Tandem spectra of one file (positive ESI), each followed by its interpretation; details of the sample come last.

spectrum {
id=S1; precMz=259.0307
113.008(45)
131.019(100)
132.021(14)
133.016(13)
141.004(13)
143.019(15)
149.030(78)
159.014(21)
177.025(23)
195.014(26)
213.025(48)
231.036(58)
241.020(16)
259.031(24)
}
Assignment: Mass differences fit H2O to 241.020, CO to 231.036, CH2O2 to 213.025, CH2O2 + H2O to 195.014. Formula: undetermined. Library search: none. Retention time: 1.0 min.

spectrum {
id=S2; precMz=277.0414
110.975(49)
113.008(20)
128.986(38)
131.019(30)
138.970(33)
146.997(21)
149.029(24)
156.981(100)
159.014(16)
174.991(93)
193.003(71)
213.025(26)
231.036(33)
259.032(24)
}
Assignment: Mass differences fit CH2O2 to 231.036, CH2O2 + H2O to 213.025. Formula: undetermined. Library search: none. Retention time: 1.1 min.

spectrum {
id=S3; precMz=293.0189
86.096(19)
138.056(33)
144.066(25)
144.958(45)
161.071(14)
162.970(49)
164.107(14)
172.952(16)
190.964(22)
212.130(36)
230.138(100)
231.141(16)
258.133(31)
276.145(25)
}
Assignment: By mass alone: 144.066 C6H10NO3+, 138.056 C7H8NO2+, 86.096 C5H12N+. Formula: undetermined. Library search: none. Retention time: 1.1 min.

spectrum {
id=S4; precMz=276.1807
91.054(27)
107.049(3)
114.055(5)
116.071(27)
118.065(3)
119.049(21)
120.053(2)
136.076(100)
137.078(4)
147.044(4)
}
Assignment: Candidate ion formulas, none certain: C13H26NO5+ (score 0.88, explains 91%). If C13H26NO5+: peaks explained: 147.044 C9H7O2+, 136.076 C8H10NO+, 119.049 C8H7O+, 116.071 C5H10NO2+, 114.055 C5H8NO2+, 91.054 C7H7+. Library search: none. Retention time: 3.0 min.

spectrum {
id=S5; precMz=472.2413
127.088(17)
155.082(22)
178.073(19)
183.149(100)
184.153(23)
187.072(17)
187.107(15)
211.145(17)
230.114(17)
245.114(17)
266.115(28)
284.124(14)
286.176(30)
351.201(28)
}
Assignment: Formula: undetermined. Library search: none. Retention time: 3.5 min.

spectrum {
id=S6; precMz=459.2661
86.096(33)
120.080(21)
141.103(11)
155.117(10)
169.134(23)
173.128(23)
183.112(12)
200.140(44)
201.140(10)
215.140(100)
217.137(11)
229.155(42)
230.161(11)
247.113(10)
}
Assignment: By mass alone: 169.134 C9H17N2O+, 141.103 C7H13N2O+, 120.080 C8H10N+, 86.096 C5H12N+. Formula: undetermined. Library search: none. Retention time: 4.1 min.

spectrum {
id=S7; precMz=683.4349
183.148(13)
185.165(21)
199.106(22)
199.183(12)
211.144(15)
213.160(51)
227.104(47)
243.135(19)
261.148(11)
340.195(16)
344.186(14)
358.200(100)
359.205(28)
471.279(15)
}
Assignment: Best ion formula, uncertain: C33H59N6O9+. Retention time: 4.5 min.
Peaks:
- 261.148 = C16H21O3+
- 213.160 = C11H21N2O2+
- 211.144 = C11H19N2O2+
- 199.106 = C7H13N5O2+•
- 185.165 = C10H21N2O+
- 183.148 = C10H19N2O+

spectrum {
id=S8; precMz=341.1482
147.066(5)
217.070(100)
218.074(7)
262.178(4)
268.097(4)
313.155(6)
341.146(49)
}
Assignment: C17H22N2NaO4+; most likely C17H22N2O4 as [M+Na]+. No structure assigned. Another ion of the same compound would help confirm this. Retention time: 4.6 min.
Peaks:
- 341.146 = precursor
- 217.070 = C10H12NNaO3+•

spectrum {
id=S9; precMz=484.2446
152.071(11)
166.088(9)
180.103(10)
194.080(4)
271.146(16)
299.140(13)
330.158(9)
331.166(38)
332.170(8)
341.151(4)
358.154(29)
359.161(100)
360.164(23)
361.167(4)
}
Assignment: Composition C26H34N3O6+; not identified further. Class: Tetrapyrroles and derivatives. This scan alone may not settle the call. Retention time: 5.0 min.
Peaks:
- 359.161 = C19H23N2O5+
- 358.154 = C19H22N2O5+•
- 331.166 = C18H23N2O4+
- 299.140 = C17H19N2O3+
- 152.071 = C8H10NO2+

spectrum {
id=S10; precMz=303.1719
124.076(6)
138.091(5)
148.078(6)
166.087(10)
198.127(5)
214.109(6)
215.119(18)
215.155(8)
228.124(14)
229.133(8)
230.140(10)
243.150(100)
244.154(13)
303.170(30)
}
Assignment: [M+H]+ of C17H22N2O3; a weak lead is CCC1=C(C)C(=O)NC1=Cc1[nH]c(C)c(CCC(=O)O)c1C or something close to it. Class: Tetrapyrroles and derivatives. Retention time: 5.4 min.
Peaks:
- 303.170 = precursor
- 243.150 = C15H19N2O+ loss of C2H4O2
- 229.133 = C14H17N2O+ loss of C3H6O2
- 228.124 = C14H16N2O+•
- 215.155 = C14H19N2+ loss of C3H4O3
- 198.127 = C14H16N+
- 166.087 = C9H12NO2+
- 138.091 = C8H12NO+
- 124.076 = C7H10NO+
Possible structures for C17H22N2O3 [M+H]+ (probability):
- 0.20 CCC1=C(C)C(=O)NC1=Cc1[nH]c(C)c(CCC(=O)O)c1C
- 0.04 CCC1=C(CC)C(=Cc2[nH]cc(CCC(=O)O)c2C)NC1=O
- 0.03 CCC1=C(C)C(=O)NC1=Cc1cc(C)c(CCCC(=O)O)[nH]1
- 0.73 other

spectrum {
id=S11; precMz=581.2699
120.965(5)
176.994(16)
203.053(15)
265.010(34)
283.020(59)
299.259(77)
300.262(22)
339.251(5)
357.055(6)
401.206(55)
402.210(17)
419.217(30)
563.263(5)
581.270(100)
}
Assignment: Likely the lipid LPI 15:0 (C24H47O12P, [M+Na]+). Retention time: 6.5 min.
Peaks:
- 581.270 = precursor
- 419.217 = C18H37NaO7P+
- 401.206 = C18H35NaO6P+
- 357.055 = C9H19NaO11P+
- 339.251 = C18H36NaO4+
- 299.259 = C18H35O3+
- 203.053 = C6H12NaO6+

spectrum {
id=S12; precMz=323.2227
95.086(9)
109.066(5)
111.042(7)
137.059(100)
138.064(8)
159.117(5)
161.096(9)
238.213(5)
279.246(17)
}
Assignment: C19H31O4+; most likely C19H30O4 as [M+H]+. No structure assigned. Retention time: 7.0 min.
Peaks:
- 161.096 = C11H13O+
- 159.117 = C12H15+
- 137.059 = C8H9O2+
- 95.086 = C7H11+
Possible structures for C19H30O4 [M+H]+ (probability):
- 0.29 8-Gingerol, CCCCCCCC(O)CC(=O)CCc1ccc(O)c(OC)c1
- 0.71 other

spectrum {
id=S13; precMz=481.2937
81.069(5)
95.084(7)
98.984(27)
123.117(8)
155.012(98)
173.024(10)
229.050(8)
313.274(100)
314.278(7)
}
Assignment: By mass alone: 123.117 C9H15+, 81.069 C6H9+. Formula: undetermined. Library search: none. Retention time: 7.6 min.

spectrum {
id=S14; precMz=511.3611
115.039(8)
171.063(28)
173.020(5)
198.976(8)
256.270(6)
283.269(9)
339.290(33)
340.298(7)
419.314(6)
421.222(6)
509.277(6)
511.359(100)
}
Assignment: By mass alone: 115.039 C5H7O3+. Candidate ion formulas, none certain: C27H52NaO7+ (score 0.10, explains 61%). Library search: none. Retention time: 8.1 min.

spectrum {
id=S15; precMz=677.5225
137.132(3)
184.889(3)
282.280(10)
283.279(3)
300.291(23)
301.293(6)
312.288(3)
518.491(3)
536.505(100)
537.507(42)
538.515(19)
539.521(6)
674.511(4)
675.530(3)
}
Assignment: A weak lead: PE-Cer 34:1;O3, C36H73N2O7P, [M+H]+. Retention time: 9.0 min.
Peaks:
- 536.505 = C34H66NO3+
- 300.291 = C18H38NO2+
- 282.280 = C18H36NO+

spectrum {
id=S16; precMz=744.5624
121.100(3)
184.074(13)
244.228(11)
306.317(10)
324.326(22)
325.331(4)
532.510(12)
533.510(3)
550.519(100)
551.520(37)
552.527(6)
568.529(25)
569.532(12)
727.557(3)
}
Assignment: C41H78NO10+; most likely C41H77NO10 as [M+H]+. No structure assigned. Class: Sphingolipids. Retention time: 9.4 min.
Peaks:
- 568.529 = C35H70NO4+
- 550.519 = C35H68NO3+
- 532.510 = C35H66NO2+
- 324.326 = C21H42NO+
- 244.228 = C14H30NO2+
- 184.074 = C9H12O4+•
Possible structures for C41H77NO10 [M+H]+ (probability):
- 0.30 CCCCCCCCCCCCC(O)C(=O)NC(COC1OC(C(=O)O)C(O)C(O)C1O)C(O)CCCCCCCCCC1CC1CCCCCC
- 0.04 CCCCCCCCCCCCC(O)C(=O)NC(COC1OC(C(=O)O)C(O)C(O)C1O)C(O)CCCCCCCCCC1(CCCCCC)CC1
- 0.66 other

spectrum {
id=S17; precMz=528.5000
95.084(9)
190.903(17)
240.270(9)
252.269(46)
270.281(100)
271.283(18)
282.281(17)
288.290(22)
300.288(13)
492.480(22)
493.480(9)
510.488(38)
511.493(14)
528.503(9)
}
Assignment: Composition C32H66NO4+; not identified further. Retention time: 9.7 min.

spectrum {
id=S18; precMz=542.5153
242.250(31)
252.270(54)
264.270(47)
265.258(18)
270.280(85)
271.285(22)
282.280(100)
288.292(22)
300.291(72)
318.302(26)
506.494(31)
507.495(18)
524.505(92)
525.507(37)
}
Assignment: C33H68NO4+; most likely C33H67NO4 as [M+H]+. No structure assigned. Retention time: 10.1 min.
Peaks:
- 524.505 = C33H66NO3+ loss of H2O
- 506.494 = C33H64NO2+ loss of 2 H2O
- 300.291 = C18H38NO2+
- 282.280 = C18H36NO+
- 270.280 = C17H36NO+
- 252.270 = C17H34N+

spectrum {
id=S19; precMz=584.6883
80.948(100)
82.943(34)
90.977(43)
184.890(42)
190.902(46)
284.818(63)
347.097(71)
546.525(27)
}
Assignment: Likely inorganic or metal-containing ion. Retention time: 10.5 min.

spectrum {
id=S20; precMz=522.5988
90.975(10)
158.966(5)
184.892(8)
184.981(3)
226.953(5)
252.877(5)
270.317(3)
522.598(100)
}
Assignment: Likely inorganic or metal-containing ion. Retention time: 12.2 min.

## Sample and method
Sample origin: Kyphosus vaigiensis
Mass spectrometer: maXis
Preparation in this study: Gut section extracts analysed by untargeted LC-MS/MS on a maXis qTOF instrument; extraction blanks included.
Sample metadata: treatment: Gracilaria diet; setting: farmed; material: hindgut
Dataset: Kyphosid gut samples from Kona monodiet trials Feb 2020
